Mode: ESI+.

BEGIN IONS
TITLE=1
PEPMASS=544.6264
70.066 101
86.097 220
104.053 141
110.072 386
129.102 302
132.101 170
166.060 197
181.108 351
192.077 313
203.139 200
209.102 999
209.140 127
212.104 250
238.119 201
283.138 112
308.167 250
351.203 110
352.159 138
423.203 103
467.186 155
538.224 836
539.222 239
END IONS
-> Small ions: 129.102 C6H13N2O+, 86.097 C5H12N+. No formula scored well. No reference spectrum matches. It comes off at 185 s.

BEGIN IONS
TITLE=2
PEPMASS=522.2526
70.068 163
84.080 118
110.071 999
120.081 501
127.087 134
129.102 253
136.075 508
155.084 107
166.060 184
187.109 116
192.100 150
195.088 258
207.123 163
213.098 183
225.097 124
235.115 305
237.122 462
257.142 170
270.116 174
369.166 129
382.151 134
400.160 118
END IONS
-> Small ions: 166.060 C7H8N3O2+, 136.075 C8H10NO+, 129.102 C6H13N2O+, 127.087 C6H11N2O+, 120.081 C8H10N+. No formula scored well. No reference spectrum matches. It comes off at 191 s.

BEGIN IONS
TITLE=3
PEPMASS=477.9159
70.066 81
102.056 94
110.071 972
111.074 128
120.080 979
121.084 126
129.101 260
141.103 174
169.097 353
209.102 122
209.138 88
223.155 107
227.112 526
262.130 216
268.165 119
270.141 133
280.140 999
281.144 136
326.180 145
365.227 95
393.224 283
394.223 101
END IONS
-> Small ions: 169.097 C8H13N2O2+, 141.103 C7H13N2O+, 120.080 C8H10N+, 110.071 C5H8N3+, 70.066 C4H8N+. No formula scored well. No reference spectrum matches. It comes off at 196 s.

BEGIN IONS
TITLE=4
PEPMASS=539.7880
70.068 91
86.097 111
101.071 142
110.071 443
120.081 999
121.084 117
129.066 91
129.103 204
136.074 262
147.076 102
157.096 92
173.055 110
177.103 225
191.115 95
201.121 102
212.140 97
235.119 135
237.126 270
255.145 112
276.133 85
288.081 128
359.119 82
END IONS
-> Small ions: 173.055 C6H9N2O4+, 147.076 C5H11N2O3+, 129.103 C6H13N2O+, 120.081 C8H10N+, 110.071 C5H8N3+, 101.071 C4H9N2O+. No formula scored well. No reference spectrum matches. It comes off at 206 s.

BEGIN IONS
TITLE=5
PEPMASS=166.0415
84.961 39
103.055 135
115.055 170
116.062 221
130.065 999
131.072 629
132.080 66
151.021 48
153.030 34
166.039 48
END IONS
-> Ion formula probably C9H9ClN+. Possibly formed in the source. It comes off at 210 s.
Peak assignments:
  m/z 131.072 C9H9N+•
  m/z 130.065 C9H8N+ (loss of HCl)
  m/z 116.062 C9H8+•

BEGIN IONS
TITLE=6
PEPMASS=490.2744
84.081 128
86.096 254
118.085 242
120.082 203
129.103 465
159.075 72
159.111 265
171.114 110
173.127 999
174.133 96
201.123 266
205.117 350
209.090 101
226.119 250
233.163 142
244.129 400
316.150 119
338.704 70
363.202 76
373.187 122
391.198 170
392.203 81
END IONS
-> Small ions: 86.096 C5H12N+, 84.081 C5H10N+. No formula scored well. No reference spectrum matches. It comes off at 222 s.

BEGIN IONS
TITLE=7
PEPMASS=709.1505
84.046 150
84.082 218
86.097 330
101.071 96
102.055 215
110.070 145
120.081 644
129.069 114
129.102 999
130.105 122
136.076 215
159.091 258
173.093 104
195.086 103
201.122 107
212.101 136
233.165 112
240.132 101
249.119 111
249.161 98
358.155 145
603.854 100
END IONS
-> Small ions: 159.091 C10H11N2+, 129.102 C6H13N2O+, 120.081 C8H10N+, 102.055 C4H8NO2+, 101.071 C4H9N2O+, 86.097 C5H12N+. No formula scored well. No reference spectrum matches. It comes off at 234 s.

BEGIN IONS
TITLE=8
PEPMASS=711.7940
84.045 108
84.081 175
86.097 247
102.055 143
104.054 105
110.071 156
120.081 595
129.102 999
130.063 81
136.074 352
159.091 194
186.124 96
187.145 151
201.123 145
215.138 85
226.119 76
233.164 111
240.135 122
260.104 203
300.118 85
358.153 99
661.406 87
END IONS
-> Small ions: 159.091 C10H11N2+, 129.102 C6H13N2O+, 120.081 C8H10N+, 110.071 C5H8N3+, 102.055 C4H8NO2+, 86.097 C5H12N+, 84.081 C5H10N+, 84.045 C4H6NO+. No formula scored well. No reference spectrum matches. It comes off at 236 s.

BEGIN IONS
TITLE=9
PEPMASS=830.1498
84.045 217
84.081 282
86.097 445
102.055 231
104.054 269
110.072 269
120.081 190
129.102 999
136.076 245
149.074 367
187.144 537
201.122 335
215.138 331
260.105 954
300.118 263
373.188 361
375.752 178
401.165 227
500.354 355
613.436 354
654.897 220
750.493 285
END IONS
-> Small ions: 136.076 C8H10NO+, 129.102 C6H13N2O+, 120.081 C8H10N+, 102.055 C4H8NO2+, 84.081 C5H10N+. No formula scored well. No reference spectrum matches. It comes off at 240 s.

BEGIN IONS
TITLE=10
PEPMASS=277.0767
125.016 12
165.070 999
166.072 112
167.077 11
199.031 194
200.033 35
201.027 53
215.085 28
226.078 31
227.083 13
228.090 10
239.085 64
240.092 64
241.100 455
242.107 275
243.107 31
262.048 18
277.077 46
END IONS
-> Likely (2-Chlorophenyl)diphenylmethanol, OC(c1ccccc1)(c1ccccc1)c1ccccc1Cl (C19H15ClO, [M+H-H2O]+). Likely class: Triphenyl compounds. It comes off at 287 s.
Chance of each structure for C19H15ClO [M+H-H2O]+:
  (2-Chlorophenyl)diphenylmethanol, OC(c1ccccc1)(c1ccccc1)c1ccccc1Cl 76%
  something else 24%
Peak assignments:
  m/z 277.077 C19H14Cl+ precursor
  m/z 241.100 C19H13+ (loss of HCl)
  m/z 199.031 C13H8Cl+ (loss of C6H6)
  m/z 165.070 C13H9+

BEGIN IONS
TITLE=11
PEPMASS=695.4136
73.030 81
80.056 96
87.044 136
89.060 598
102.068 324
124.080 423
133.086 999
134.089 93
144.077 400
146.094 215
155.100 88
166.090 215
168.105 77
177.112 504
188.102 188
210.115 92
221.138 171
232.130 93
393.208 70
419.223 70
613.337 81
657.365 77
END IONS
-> Small ions: 144.077 C5H10N3O2+, 133.086 C6H13O3+, 89.060 C4H9O2+, 87.044 C4H7O2+. No formula scored well. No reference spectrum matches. It comes off at 300 s.

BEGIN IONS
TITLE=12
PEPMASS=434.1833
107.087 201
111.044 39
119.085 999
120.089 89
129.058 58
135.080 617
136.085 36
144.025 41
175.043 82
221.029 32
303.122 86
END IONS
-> Small ions: 135.080 C9H11O+, 119.085 C9H11+. No formula scored well. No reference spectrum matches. It comes off at 339 s.

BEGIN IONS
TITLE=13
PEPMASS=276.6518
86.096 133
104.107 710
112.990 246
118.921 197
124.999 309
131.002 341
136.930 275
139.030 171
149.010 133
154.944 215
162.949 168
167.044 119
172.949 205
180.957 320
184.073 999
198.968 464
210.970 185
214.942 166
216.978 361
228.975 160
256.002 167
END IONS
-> No formula scored well. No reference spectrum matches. It comes off at 371 s.

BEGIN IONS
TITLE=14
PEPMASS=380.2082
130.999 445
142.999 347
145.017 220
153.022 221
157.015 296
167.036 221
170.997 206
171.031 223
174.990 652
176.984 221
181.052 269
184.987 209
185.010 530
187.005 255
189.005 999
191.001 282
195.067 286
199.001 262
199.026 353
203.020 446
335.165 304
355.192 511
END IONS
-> Reads as metal adduct ion. It comes off at 469 s.

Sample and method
Sample origin: Homo sapiens
Instrument: impact
Clinical group: inflammatory bowel disease
Material: intestinal biopsy
